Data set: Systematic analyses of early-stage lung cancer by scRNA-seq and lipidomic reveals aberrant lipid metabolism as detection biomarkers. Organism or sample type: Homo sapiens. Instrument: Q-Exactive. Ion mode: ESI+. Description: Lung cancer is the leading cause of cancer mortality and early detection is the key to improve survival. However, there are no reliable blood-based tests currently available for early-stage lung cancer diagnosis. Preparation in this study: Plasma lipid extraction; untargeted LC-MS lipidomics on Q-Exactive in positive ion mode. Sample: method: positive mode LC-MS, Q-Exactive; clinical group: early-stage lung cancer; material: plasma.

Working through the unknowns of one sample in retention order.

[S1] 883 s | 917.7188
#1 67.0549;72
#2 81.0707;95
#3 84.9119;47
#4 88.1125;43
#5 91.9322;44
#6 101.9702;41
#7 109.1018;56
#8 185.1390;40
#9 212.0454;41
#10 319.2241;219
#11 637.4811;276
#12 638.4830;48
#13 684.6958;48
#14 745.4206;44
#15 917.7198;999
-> Ion formula probably C57H98NaO7+.
Annotated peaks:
  m/z 67.0549 C5H7+
  m/z 81.0707 C6H9+
  m/z 109.1018 C8H13+
  m/z 319.2241 C18H32NaO3+
  m/z 917.7198 precursor

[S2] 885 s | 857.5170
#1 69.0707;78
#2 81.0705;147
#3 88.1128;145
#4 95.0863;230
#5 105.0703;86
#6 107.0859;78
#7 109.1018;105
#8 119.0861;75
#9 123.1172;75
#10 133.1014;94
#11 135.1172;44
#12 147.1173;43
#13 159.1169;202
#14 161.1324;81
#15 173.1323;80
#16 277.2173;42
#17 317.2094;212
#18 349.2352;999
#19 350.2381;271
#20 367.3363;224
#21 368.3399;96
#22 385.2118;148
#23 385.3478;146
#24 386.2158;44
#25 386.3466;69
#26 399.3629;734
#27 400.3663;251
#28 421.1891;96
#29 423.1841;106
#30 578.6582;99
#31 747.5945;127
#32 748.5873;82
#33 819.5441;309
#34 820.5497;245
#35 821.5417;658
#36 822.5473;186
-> Mass differences fit HCl to 821.5417. Low-mass fragments fit 133.1014 C10H13+, 123.1172 C9H15+, 119.0861 C9H11+, 109.1018 C8H13+, 107.0859 C8H11+, 105.0703 C8H9+, 95.0863 C7H11+, 88.1128 C5H14N+, 81.0705 C6H9+, 69.0707 C5H9+.

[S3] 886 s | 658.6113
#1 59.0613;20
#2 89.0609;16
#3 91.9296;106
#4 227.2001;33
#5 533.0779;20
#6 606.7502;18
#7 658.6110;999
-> The ion is C41H81NNaO3+. Another ion of the same compound would help confirm this.
